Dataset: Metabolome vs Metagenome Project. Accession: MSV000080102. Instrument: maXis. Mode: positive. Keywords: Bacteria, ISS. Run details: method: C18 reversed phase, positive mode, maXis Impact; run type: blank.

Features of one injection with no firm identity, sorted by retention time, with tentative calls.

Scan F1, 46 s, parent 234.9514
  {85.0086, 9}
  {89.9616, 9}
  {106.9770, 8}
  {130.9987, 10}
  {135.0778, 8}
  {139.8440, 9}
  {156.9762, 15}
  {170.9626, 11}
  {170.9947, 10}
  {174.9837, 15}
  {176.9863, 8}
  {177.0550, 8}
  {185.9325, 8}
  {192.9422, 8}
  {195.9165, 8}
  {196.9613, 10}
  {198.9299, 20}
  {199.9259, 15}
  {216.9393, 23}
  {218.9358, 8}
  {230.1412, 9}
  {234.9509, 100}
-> Likely inorganic or metal-containing ion. Confidence 0.65.

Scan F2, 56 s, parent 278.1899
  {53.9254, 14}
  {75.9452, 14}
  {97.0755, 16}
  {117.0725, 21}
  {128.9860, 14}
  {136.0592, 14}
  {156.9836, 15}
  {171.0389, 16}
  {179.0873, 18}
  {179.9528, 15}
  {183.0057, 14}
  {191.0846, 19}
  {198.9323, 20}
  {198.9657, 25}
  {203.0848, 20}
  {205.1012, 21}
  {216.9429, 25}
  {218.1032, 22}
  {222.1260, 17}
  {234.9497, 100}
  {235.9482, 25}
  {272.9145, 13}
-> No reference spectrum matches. Formula: undetermined. Losses from the precursor: C4H8 to 222.1260.

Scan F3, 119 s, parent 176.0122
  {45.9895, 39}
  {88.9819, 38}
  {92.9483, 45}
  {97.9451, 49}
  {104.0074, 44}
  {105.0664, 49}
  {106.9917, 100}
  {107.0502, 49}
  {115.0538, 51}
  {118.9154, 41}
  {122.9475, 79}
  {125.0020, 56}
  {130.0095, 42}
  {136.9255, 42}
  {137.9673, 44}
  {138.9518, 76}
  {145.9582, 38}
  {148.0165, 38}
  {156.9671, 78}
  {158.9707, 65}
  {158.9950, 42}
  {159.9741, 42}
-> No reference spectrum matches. Formula: undetermined. Losses from the precursor: CO to 148.0165.

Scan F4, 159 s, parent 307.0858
  {93.0321, 22} C4H3N3+•
  {95.0598, 23} C5H7N2+
  {96.0671, 26}
  {107.0590, 12}
  {108.0432, 26} C4H4N4+•
  {109.0506, 9} C4H5N4+ loss of C9H10O3S
  {120.0447, 38} C7H6NO+ (*c1ccc(NC=O)cc1)
  {122.0717, 13} C6H8N3+ (*Nc1nc(C)cc(C)n1)
  {123.0784, 74} C6H9N3+•
  {124.0861, 100} C6H10N3+ (*Nc1nc(C)cc(C)n1)
  {125.0705, 9} C6H9N2O+ loss of C7H6N2O2S
  {125.0883, 11}
  {136.0413, 33}
  {138.0575, 7}
  {148.0516, 29} C9H8O2+•
  {184.0075, 52}
  {186.0334, 52} C6H8N3O2S+ (*S(=O)(=O)Nc1nc(C)cc(C)n1)
  {204.0442, 71} C6H10N3O3S+ loss of C7H5N
  {213.1137, 30} C12H13N4+ loss of CH2O3S
  {241.1086, 88} C13H13N4O+ loss of H2O2S
  {242.1113, 27}
  {307.0849, 78} C13H15N4O3S+ precursor
-> [M+H]+ of C13H14N4O3S, probably Cc1cc(C)nc(NS(=O)(=O)c2ccc(NC=O)cc2)n1. Likely class: Benzene and substituted derivatives. Confidence 0.71.
Ranked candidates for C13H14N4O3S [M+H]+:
- Cc1cc(C)nc(NS(=O)(=O)c2ccc(NC=O)cc2)n1 (0.71)
- not listed (0.29)

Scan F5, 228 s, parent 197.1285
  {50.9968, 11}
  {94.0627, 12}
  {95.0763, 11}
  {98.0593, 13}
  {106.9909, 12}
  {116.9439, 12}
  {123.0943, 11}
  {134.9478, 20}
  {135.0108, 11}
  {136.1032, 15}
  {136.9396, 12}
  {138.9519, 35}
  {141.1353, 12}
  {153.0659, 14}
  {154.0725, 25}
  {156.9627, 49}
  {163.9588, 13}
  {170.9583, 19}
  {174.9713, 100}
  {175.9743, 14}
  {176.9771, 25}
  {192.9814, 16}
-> Tentative composition C10H17N2O2+. Much of the strong signal is not assigned to this ion.

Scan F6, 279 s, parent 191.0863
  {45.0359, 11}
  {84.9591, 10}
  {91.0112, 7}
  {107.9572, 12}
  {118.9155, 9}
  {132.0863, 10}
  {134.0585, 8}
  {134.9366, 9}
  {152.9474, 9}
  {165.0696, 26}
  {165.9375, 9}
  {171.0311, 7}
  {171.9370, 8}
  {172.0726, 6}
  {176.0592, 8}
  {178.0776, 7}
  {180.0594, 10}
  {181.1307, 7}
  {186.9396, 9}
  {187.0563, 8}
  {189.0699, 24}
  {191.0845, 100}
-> Composition C15H11+; not identified further. May be an in-source fragment.

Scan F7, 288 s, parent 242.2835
  {98.9868, 5}
  {100.1112, 34} C6H14N+ loss of C10H22
  {105.0338, 5}
  {128.1449, 12}
  {130.1604, 12}
  {131.0146, 5}
  {142.1583, 100} C9H20N+ loss of C7H16
  {143.1581, 17}
  {144.0866, 5}
  {156.0460, 5}
  {157.1804, 4}
  {170.9609, 6}
  {172.9866, 8}
  {173.0232, 4}
  {184.2063, 16} C12H26N+ loss of C4H10
  {186.2210, 46} C12H28N+ loss of C4H8
  {197.0319, 4}
  {200.2392, 4}
  {204.0179, 5}
  {217.1218, 5}
  {239.9419, 6}
  {242.2837, 64} C16H36N+ precursor
-> Composition C16H36N+; not identified further. Likely class: Organonitrogen compounds. This scan alone may not settle the call. Confidence 0.98.

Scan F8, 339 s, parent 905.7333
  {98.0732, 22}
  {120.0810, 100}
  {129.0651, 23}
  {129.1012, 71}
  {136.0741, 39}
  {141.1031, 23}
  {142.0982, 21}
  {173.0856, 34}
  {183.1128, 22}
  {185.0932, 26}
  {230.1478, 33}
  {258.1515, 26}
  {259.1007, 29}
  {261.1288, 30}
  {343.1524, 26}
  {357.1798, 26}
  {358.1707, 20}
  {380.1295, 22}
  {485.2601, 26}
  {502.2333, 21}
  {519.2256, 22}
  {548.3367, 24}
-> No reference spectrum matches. Formula: undetermined. Low-mass fragments fit 129.0651 C5H9N2O2+, 120.0810 C8H10N+. Commonly read as 120.0810 (phenylalanine immonium), though other structures fit.

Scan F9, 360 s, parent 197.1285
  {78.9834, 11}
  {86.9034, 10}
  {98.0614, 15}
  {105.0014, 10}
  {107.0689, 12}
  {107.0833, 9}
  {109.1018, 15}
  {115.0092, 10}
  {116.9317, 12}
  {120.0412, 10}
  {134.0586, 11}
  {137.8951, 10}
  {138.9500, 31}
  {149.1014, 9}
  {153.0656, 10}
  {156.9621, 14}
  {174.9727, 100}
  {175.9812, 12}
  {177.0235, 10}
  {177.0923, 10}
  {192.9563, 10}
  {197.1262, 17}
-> Tentative composition C10H17N2O2+. Much of the strong signal is not assigned to this ion.

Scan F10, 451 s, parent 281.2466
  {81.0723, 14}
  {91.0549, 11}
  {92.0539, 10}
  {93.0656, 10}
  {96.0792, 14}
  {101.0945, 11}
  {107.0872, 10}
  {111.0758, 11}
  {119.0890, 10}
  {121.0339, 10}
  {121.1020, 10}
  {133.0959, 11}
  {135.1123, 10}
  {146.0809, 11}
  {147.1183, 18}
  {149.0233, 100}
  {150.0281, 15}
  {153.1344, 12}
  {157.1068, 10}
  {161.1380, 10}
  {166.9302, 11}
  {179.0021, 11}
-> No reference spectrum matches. Formula: undetermined.

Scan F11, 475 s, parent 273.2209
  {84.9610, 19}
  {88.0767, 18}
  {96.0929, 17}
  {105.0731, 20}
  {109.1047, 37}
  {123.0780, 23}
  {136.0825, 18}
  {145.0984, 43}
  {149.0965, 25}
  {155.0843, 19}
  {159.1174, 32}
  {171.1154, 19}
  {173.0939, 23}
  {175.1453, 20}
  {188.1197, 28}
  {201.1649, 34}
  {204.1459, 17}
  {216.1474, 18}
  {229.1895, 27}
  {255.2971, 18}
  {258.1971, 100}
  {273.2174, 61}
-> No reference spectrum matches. Formula: undetermined. Low-mass fragments fit 159.1174 C12H15+, 149.0965 C10H13O+.

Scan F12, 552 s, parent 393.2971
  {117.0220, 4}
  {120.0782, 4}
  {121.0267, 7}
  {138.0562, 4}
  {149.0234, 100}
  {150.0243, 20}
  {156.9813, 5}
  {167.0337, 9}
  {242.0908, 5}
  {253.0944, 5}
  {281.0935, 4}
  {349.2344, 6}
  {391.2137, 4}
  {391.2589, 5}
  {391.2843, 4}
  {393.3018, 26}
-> Tentative composition C22H42NaO4+.

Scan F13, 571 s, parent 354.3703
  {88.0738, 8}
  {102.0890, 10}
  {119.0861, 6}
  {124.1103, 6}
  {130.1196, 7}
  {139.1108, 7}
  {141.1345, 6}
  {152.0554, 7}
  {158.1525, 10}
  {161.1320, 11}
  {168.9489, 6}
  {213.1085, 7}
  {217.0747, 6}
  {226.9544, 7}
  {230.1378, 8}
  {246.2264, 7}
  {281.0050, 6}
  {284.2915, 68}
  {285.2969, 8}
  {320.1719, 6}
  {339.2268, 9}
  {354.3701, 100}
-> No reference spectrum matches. Formula: undetermined. Low-mass fragments fit 119.0861 C9H11+.

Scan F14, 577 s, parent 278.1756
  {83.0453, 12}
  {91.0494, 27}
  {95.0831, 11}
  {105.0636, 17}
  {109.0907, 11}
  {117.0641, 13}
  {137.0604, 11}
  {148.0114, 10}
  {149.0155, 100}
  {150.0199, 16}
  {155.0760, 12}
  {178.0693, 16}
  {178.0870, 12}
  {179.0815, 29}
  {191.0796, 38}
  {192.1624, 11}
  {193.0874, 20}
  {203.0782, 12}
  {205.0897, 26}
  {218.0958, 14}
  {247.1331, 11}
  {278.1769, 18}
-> Tentative composition C16H24NO3+. Much of the strong signal is not assigned to this ion.

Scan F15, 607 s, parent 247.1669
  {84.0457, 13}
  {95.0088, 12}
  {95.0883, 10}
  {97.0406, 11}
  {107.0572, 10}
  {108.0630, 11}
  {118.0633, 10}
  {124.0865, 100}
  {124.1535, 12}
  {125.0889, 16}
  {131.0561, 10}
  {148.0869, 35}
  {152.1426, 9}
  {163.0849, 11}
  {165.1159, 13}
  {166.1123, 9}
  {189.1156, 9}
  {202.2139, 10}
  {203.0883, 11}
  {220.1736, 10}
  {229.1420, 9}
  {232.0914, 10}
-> Tentative composition C12H19N6+. This spectrum alone may not be enough to confirm it. Much of the strong signal is not assigned to this ion.

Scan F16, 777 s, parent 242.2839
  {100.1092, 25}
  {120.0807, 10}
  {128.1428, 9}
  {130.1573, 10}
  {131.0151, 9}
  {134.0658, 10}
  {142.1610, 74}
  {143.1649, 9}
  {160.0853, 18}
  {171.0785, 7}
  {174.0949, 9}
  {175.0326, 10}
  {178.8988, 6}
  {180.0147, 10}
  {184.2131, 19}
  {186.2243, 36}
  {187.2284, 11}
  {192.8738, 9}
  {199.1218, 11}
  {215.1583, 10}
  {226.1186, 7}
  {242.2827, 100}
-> Composition C16H36N+; not identified further. Much of the strong signal is not assigned to this ion.

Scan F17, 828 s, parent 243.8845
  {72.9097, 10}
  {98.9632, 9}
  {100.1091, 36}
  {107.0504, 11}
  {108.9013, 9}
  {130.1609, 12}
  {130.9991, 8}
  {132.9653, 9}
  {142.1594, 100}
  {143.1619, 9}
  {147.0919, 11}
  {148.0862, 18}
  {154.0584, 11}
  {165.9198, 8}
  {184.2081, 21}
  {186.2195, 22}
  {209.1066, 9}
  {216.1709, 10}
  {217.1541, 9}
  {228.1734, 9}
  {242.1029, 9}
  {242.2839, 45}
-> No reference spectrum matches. Formula: undetermined.
